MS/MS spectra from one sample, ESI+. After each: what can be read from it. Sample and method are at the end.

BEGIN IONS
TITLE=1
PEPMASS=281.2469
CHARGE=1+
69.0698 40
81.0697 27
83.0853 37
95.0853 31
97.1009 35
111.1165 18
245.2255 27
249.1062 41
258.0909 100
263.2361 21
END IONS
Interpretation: Ion formula C18H33O2+; adduct and structure open. Estimated probability 1.00. RT = 148 s.
Fragment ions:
263.2361 C18H31O+ loss of H2O
245.2255 C18H29+ loss of 2 H2O
111.1165 C8H15+
97.1009 C7H13+
95.0853 C7H11+
83.0853 C6H11+
81.0697 C6H9+
69.0698 C5H9+

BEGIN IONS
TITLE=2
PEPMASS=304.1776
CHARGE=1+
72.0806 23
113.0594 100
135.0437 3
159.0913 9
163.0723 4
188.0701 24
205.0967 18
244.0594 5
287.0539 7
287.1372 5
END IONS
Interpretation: Small ions: 159.0913 C10H11N2+, 113.0594 C6H9O2+, 72.0806 C4H10N+. Ranked ion formulas (unconfirmed): C14H27ClN3O2+ (score 0.10, explains 65%). RT = 149 s

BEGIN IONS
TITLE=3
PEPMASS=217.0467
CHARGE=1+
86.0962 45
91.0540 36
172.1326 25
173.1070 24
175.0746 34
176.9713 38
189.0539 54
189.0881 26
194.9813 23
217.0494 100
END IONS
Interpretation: Small ions: 91.0540 C7H7+. Possible markers: 91.0540 (benzyl or tropylium). RT = 150 s

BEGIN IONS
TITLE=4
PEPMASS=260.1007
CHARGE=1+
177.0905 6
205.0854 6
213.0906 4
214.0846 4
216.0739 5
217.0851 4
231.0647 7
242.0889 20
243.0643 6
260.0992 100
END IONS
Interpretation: Best ion formula, uncertain: C11H15N3NaO3+. This ion alone may not settle the call. RT = 150 s

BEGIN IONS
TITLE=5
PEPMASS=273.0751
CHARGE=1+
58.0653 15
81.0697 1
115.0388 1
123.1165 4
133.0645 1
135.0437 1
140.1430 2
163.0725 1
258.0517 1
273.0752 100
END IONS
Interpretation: Best ion formula, uncertain: C15H13O5+. RT = 151 s

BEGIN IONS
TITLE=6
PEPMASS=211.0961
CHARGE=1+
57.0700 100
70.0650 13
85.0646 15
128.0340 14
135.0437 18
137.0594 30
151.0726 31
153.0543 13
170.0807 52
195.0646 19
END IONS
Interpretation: Small ions: 170.0807 C8H12NO3+, 153.0543 C8H9O3+, 137.0594 C8H9O2+, 85.0646 C5H9O+, 70.0650 C4H8N+, 57.0700 C4H9+. RT = 151 s

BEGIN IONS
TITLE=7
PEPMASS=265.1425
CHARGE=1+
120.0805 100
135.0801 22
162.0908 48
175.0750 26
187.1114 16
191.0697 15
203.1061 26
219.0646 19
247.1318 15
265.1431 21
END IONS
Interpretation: Precursor loses H2O to 247.1318. Small ions: 135.0801 C9H11O+, 120.0805 C8H10N+. Possible markers: 120.0805 (phenylalanine immonium). RT = 153 s

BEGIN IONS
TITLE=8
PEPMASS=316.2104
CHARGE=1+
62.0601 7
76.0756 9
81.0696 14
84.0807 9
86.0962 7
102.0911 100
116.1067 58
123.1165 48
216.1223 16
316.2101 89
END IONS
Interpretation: [M+H]+ of C16H29NO5; a weak lead is COC(=O)CCC(=O)OCCN1C(C)(C)CC(O)CC1(C)C or something close to it. Estimated probability 0.52. RT = 154 s.
Fragment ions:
316.2101 precursor
216.1223 C10H18NO4+
123.1165 C9H15+
116.1067 C6H14NO+
102.0911 C5H12NO+
86.0962 C5H12N+
84.0807 C5H10N+
81.0696 C6H9+
76.0756 C3H10NO+
62.0601 C2H8NO+
Chance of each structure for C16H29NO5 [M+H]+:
COC(=O)CCC(=O)OCCN1C(C)(C)CC(O)CC1(C)C (20%)
C=C(CC(=O)OC)OOCCN1C(C)(C)CC(O)CC1(C)C (6%)
COC(=O)CCC(=O)OCCN1C(C)(C)CCC(O)C1(C)C (5%)
COC(=O)CCC(=O)OC1CC(C)(C)N(CCO)C(C)(C)C1 (in silico) (3%)
other (66%)

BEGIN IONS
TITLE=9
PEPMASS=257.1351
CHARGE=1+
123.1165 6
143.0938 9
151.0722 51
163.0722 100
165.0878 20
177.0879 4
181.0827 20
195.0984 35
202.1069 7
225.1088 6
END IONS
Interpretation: Ranked ion formulas (unconfirmed): C11H22NaO5+ (score 0.09, explains 80%). RT = 154 s

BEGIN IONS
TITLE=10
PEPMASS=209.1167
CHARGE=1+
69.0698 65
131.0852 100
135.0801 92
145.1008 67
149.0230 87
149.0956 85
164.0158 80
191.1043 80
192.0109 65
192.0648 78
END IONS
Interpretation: Precursor loses C2H4O2 to 149.0956, CH2O2 + H2O to 145.1008. Small ions: 149.0956 C10H13O+, 145.1008 C11H13+, 135.0801 C9H11O+, 131.0852 C10H11+, 69.0698 C5H9+. RT = 155 s

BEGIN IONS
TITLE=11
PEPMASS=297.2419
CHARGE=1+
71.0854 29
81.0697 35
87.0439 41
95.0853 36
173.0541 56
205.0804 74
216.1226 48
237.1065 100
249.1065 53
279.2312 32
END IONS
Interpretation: Ion formula C18H33O3+; adduct and structure open. Estimated probability 1.00. RT = 155 s.
Fragment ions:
279.2312 C18H31O2+ loss of H2O
95.0853 C7H11+
87.0439 C4H7O2+
81.0697 C6H9+
71.0854 C5H11+

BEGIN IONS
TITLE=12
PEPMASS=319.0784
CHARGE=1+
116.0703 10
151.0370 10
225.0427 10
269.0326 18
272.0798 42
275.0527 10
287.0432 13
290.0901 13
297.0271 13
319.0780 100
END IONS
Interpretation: Best ion formula, uncertain: C14H16NaO7+. This scan alone may not settle the call. RT = 155 s

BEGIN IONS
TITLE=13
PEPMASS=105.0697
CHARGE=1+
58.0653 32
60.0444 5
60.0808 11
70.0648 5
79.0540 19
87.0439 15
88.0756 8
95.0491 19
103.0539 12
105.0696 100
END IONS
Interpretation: Small ions: 103.0539 C8H7+, 79.0540 C6H7+. RT = 156 s

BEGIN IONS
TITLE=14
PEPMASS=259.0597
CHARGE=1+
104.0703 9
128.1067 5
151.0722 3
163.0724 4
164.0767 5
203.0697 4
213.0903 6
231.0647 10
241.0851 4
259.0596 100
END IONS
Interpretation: Precursor loses CO to 231.0647. Small ions: 104.0703 C4H10NO2+. RT = 156 s

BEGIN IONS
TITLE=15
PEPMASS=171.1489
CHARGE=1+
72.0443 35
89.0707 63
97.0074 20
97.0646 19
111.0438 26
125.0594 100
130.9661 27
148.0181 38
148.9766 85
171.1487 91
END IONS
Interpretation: Ion formula C9H19N2O+; adduct and structure open. This scan alone may not settle the call. Much of the strong signal is not assigned to this ion. RT = 156 s

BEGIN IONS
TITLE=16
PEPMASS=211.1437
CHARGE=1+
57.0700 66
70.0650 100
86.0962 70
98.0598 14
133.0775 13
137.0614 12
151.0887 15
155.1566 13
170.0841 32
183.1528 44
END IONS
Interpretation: Small ions: 98.0598 C5H8NO+, 86.0962 C5H12N+, 70.0650 C4H8N+, 57.0700 C4H9+. Possible markers: 86.0962 (leucine or isoleucine immonium), 70.0650 (proline immonium). Ranked ion formulas (unconfirmed): C11H19N2O2+ (score 0.25, explains 45%). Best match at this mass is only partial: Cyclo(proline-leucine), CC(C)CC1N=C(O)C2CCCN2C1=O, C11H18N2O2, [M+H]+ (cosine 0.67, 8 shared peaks). RT = 157 s

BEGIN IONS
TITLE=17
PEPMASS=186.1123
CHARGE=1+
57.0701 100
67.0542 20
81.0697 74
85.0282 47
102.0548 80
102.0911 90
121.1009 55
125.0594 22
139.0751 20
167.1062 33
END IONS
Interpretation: C9H16NO3+; most likely C9H15NO3 as [M+H]+. No structure assigned. Estimated probability 0.82. RT = 158 s.
Fragment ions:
139.0751 C8H11O2+ loss of CH5NO
125.0594 C7H9O2+ loss of C2H7NO
102.0911 C5H12NO+ loss of C4H4O2
102.0548 C4H8NO2+ loss of C5H8O
85.0282 C4H5O2+
81.0697 C6H9+
67.0542 C5H7+
57.0701 C4H9+
Chance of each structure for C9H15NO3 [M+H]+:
CC(=O)CC(=O)NC(=O)CC(C)C (in silico) (7%)
2-methyl-N-(3-oxobutanoyl)butanamide, CCC(C)C(=O)NC(=O)CC(C)=O (6%)
N-(3-oxobutanoyl)pentanamide, CCCCC(=O)NC(=O)CC(C)=O (4%)
other (83%)

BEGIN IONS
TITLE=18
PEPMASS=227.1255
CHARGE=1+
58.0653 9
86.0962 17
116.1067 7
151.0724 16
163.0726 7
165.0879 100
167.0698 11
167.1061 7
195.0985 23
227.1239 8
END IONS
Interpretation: Precursor loses CH4O to 195.0985. Small ions: 116.1067 C6H14NO+, 86.0962 C5H12N+, 58.0653 C3H8N+. Possible markers: 86.0962 (leucine or isoleucine immonium). RT = 158 s

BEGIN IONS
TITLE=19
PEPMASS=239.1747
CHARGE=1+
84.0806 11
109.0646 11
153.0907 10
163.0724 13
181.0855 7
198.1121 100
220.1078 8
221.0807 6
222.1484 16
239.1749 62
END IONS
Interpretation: Best ion formula, uncertain: C13H23N2O2+. This spectrum alone may not be enough to confirm it. Much of the strong signal is not assigned to this ion. RT = 158 s

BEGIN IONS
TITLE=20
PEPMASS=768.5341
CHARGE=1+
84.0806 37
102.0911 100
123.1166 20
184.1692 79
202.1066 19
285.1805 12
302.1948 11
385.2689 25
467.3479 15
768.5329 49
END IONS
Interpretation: Small ions: 123.1166 C9H15+, 102.0911 C5H12NO+, 84.0806 C5H10N+. Possible markers: 84.0806 (lysine or pipecolate immonium). RT = 159 s

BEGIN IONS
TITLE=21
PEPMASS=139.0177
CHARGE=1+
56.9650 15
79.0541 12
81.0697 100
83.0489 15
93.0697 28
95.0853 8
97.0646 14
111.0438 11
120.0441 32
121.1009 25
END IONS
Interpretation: No confident match or formula. RT = 159 s

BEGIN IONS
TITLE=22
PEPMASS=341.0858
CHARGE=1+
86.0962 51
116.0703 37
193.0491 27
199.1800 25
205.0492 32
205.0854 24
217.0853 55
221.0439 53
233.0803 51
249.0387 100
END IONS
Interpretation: Small ions: 116.0703 C5H10NO2+, 86.0962 C5H12N+. Possible markers: 86.0962 (leucine or isoleucine immonium). RT = 159 s

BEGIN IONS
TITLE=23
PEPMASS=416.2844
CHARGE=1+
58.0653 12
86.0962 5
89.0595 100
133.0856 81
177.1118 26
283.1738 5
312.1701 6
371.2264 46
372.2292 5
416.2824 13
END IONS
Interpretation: C18H42NO9+; most likely C18H38O9 as [M+NH4]+. No structure assigned. Estimated probability 0.83. RT = 160 s.
Fragment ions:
416.2824 precursor
371.2264 C16H35O9+ loss of C2H7N
283.1738 C12H27O7+
177.1118 C8H17O4+
133.0856 C6H13O3+
89.0595 C4H9O2+
Chance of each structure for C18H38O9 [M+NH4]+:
3,6,9,12,15,18,21,24-octaoxahexacosan-1-ol, CCOCCOCCOCCOCCOCCOCCOCCOCCO (41%)
other (59%)

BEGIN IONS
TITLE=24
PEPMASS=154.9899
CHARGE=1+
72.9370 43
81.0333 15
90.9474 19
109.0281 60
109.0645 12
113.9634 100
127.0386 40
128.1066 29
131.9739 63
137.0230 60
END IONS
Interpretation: Reads as iron adduct ion (FeC4H7N2O+). Estimated probability 0.93. RT = 161 s

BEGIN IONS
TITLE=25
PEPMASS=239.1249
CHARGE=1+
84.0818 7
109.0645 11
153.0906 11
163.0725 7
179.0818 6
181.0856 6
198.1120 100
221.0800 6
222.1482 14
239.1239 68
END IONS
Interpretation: Ion formula C11H20NaO4+; adduct and structure open. This ion alone may not settle the call. RT = 161 s

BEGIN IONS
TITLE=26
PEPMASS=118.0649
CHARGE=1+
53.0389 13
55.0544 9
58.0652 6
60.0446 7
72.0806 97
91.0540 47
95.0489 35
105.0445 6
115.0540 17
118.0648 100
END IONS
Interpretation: Precursor loses HCN to 91.0540. Small ions: 91.0540 C7H7+, 55.0544 C4H7+, 53.0389 C4H5+. Possible markers: 91.0540 (benzyl or tropylium). RT = 163 s

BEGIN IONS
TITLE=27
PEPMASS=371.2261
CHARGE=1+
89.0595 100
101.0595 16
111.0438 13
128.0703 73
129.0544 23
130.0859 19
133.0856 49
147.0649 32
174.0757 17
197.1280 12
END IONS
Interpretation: [M+H]+ of C16H34O9, probably Octaethylene glycol, OCCOCCOCCOCCOCCOCCOCCOCCO. This scan alone may not settle the call. Estimated probability 0.79. RT = 164 s.
Fragment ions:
147.0649 C6H11O4+
133.0856 C6H13O3+ from *CCOCCOCCO
129.0544 C6H9O3+
111.0438 C6H7O2+
101.0595 C5H9O2+
89.0595 C4H9O2+ from *CCOCCO
Chance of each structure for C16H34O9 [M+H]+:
Octaethylene glycol, OCCOCCOCCOCCOCCOCCOCCOCCO (79%)
other (21%)

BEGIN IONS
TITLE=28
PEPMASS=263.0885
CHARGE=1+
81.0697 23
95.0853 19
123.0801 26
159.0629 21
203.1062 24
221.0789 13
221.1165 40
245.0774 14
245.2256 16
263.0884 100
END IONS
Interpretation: Precursor loses H2O to 245.0774, C2H2O to 221.0789. Small ions: 123.0801 C8H11O+, 95.0853 C7H11+, 81.0697 C6H9+. RT = 165 s

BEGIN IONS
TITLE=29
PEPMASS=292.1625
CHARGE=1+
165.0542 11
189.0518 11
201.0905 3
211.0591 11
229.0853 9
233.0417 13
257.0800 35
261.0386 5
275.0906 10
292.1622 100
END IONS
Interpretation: Best ion formula, uncertain: C13H23N3NaO3+. This ion alone may not settle the call. RT = 165 s

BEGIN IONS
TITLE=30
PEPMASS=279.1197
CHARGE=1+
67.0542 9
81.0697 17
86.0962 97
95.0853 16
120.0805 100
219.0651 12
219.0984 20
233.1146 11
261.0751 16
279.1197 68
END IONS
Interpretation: Precursor loses CH2O2 to 233.1146, C2H4O2 to 219.0984. Small ions: 120.0805 C8H10N+, 95.0853 C7H11+, 86.0962 C5H12N+, 81.0697 C6H9+, 67.0542 C5H7+. Possible markers: 120.0805 (phenylalanine immonium), 86.0962 (leucine or isoleucine immonium). RT = 166 s

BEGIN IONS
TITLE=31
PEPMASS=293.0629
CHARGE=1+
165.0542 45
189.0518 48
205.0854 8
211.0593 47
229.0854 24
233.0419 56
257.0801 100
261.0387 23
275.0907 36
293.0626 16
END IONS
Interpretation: Best ion formula, uncertain: C12H14NaO7+. Estimated probability 0.63. RT = 167 s.
Fragment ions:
293.0626 precursor
233.0419 C10H10NaO5+ loss of C2H4O2
211.0593 C10H11O5+ loss of C2H3NaO2
189.0518 C9H10NaO3+
165.0542 C9H9O3+

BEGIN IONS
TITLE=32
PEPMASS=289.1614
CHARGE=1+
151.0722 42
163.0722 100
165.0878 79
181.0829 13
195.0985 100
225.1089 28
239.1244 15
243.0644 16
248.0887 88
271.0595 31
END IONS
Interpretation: C10H21N6O4+; most likely C10H20N6O4 as [M+H]+. No structure assigned. RT = 167 s

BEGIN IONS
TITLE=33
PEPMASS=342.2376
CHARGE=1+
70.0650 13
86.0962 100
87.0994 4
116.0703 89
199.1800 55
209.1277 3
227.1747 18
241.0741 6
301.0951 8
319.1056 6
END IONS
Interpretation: [M+H]+ of C17H31N3O4; a weak lead is Ile-Ile-Pro, CCC(C)C(N)C(=O)NC(C(=O)N1CCCC1C(=O)O)C(C)CC or something close to it. Estimated probability 0.52. RT = 167 s.
Fragment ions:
227.1747 C12H23N2O2+
199.1800 C11H23N2O+
116.0703 C5H10NO2+
86.0962 C5H12N+
70.0650 C4H8N+
Chance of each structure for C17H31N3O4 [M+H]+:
Ile-Ile-Pro, CCC(C)C(N)C(=O)NC(C(=O)N1CCCC1C(=O)O)C(C)CC (25%)
Ile-Leu-Pro, CCC(C)C(N)C(=O)NC(CC(C)C)C(=O)N1CCCC1C(=O)O (8%)
Leu-Ile-Pro, CCC(C)C(NC(=O)C(N)CC(C)C)C(=O)N1CCCC1C(=O)O (5%)
Leu-Leu-Pro, CC(C)CC(N)C(=O)NC(CC(C)C)C(=O)N1CCCC1C(=O)O (5%)
other (57%)

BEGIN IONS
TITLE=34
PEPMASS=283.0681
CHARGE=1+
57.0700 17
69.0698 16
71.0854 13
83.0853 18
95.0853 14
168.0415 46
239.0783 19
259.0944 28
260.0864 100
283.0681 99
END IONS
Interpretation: Best ion formula, uncertain: C13H12N2NaO4+. RT = 167 s

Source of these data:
Sample origin: Alternaria
Instrument: Q Exactive
Run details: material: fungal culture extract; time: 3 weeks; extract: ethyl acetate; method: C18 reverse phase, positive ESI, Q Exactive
Dataset: Chemical and Genetic Fungal Diversity
